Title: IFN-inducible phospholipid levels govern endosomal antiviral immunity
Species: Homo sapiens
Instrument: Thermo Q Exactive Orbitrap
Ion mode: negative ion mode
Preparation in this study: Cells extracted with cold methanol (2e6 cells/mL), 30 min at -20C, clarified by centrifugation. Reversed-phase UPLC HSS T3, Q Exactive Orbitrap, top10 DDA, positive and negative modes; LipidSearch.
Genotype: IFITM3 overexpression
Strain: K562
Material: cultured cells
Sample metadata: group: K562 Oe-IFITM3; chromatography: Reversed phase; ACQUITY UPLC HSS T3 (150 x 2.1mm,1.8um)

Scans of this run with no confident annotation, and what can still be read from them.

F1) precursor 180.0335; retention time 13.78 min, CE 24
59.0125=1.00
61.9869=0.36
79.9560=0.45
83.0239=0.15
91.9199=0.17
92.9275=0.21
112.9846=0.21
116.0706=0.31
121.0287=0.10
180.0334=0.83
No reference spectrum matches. No confident formula.

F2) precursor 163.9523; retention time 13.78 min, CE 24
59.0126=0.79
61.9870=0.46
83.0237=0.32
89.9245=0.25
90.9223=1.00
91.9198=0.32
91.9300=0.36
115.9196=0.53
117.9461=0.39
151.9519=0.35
Reads as inorganic or metal-containing ion. Estimated probability 0.80.

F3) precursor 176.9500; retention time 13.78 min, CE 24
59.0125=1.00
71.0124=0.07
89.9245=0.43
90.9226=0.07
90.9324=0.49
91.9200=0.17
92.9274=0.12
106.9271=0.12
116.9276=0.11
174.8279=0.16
Reads as inorganic or metal-containing ion. Estimated probability 0.80. The spectrum may be mixed.

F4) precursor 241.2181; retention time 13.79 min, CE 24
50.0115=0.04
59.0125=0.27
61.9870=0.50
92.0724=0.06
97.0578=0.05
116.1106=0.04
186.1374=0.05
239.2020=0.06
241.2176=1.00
Best ion formula, uncertain: C15H29O2-. May be an in-source fragment.

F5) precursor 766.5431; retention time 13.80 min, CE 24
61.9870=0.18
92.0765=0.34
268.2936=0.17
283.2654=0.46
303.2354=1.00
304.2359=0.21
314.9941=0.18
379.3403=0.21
Best ion formula, uncertain: C43H77NO8P-. Likely class: Glycerophospholipids. Estimated probability 0.87.
Fragment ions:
379.3403 C28H43-
303.2354 C20H31O2-
283.2654 C18H35O2-

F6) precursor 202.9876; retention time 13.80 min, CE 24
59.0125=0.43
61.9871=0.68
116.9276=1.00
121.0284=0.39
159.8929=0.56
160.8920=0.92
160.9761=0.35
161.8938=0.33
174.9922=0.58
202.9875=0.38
Reads as inorganic or metal-containing ion. A better scan would help confirm this. Estimated probability 0.78.

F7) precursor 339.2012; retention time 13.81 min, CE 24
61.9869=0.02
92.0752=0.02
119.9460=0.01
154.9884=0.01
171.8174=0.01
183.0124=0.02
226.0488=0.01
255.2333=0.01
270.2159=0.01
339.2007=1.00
Best ion formula, uncertain: C19H31O3S-. A better scan would help confirm this.

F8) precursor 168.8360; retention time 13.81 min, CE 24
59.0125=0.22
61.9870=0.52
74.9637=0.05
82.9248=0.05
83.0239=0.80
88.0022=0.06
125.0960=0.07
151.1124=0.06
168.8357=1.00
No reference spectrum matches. No confident formula. The spectrum may be mixed.

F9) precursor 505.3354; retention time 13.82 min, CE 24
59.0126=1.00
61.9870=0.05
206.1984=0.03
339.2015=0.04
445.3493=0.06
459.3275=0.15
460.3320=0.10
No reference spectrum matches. No confident formula. The spectrum may be mixed.

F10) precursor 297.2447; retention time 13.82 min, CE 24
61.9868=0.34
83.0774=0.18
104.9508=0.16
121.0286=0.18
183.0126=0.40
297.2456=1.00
Best ion formula, uncertain: C18H33O3-. The spectrum may be mixed.

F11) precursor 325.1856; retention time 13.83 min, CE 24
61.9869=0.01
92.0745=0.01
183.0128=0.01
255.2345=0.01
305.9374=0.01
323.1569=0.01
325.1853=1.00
Composition C18H29O3S-; not identified further.

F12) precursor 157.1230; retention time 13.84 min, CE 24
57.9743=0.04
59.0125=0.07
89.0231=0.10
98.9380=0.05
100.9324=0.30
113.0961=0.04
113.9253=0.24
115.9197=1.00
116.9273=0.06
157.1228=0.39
Best ion formula, uncertain: C9H17O2-. Much of the strong signal is not assigned to this ion. The spectrum may be mixed.

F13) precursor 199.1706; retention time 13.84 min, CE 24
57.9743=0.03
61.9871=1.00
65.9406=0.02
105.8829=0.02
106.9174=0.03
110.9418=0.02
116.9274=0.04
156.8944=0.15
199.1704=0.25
Reads as inorganic or metal-containing ion. Estimated probability 0.80. The spectrum may be mixed.

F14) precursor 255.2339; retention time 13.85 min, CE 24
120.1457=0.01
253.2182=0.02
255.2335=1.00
Best ion formula, uncertain: C16H31O2-. A better scan would help confirm this.

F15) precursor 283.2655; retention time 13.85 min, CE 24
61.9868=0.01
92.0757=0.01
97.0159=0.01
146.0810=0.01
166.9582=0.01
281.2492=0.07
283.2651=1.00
Composition C18H35O2-; not identified further. A better scan would help confirm this.

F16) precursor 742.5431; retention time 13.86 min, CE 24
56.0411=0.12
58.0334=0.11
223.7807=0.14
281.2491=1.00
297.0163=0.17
Best ion formula, uncertain: C41H77NO8P-. Estimated probability 0.60.
Fragment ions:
281.2491 C18H33O2-

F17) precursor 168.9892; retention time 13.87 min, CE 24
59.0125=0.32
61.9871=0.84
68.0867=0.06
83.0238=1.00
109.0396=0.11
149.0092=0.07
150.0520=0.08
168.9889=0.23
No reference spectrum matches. No confident formula. The spectrum may be mixed.

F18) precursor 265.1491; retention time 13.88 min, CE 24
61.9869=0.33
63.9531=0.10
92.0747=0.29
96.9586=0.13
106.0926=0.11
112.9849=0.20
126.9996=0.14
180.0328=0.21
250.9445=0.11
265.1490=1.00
Best ion formula, uncertain: C12H25O4S-. Much of the strong signal is not assigned to this ion.

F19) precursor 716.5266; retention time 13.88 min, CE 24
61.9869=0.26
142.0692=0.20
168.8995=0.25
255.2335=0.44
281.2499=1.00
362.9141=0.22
Best ion formula, uncertain: C39H75NO8P-. Likely class: Glycerophospholipids. Estimated probability 0.77.
Fragment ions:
281.2499 C18H33O2-
255.2335 C16H31O2-

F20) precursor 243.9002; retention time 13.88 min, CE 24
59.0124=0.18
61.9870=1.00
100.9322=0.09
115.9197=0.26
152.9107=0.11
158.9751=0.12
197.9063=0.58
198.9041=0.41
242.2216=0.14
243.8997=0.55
Reads as inorganic or metal-containing ion. Estimated probability 0.80.

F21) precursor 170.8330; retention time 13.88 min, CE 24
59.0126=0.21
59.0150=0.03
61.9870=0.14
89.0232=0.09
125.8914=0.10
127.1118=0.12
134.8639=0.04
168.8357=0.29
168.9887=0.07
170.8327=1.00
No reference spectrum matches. No confident formula.

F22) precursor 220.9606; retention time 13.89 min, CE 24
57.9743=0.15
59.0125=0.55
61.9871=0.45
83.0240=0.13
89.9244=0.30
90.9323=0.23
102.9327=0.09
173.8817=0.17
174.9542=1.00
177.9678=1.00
Reads as inorganic or metal-containing ion. Estimated probability 0.80.

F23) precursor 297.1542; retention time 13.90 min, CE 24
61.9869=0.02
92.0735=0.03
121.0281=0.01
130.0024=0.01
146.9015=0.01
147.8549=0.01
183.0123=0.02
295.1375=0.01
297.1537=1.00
Composition C16H25O3S-; not identified further.

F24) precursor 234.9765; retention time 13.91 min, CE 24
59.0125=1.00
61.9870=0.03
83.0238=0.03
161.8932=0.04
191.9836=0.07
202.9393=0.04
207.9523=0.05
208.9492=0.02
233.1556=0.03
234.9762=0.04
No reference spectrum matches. Tentative formulas, best first: C6H4ClN2O6- (63% of fragment height).

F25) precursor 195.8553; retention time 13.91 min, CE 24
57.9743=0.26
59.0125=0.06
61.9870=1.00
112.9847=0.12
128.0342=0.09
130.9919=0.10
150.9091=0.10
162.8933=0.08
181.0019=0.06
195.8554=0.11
Reads as inorganic or metal-containing ion. Estimated probability 0.80.

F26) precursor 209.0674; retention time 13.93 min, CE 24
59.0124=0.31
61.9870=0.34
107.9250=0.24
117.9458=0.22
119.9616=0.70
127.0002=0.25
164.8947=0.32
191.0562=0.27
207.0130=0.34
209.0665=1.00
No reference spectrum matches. No confident formula. Losses from the precursor: H2O to 191.0562.

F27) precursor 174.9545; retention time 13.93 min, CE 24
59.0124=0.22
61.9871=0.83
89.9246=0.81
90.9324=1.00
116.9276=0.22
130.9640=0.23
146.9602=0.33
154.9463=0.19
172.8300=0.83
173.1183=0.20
Reads as inorganic or metal-containing ion. Estimated probability 0.80.

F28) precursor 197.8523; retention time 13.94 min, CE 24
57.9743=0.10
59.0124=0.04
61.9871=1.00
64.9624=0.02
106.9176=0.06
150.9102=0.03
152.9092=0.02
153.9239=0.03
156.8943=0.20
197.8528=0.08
Reads as inorganic or metal-containing ion. Estimated probability 0.80.

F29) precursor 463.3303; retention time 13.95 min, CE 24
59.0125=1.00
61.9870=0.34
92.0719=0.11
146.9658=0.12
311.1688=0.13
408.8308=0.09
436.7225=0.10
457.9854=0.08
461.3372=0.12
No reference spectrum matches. No confident formula.

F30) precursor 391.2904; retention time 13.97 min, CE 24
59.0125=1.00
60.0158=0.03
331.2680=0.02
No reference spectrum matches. Tentative formulas, best first: C21H43O4S- (61% of fragment height).
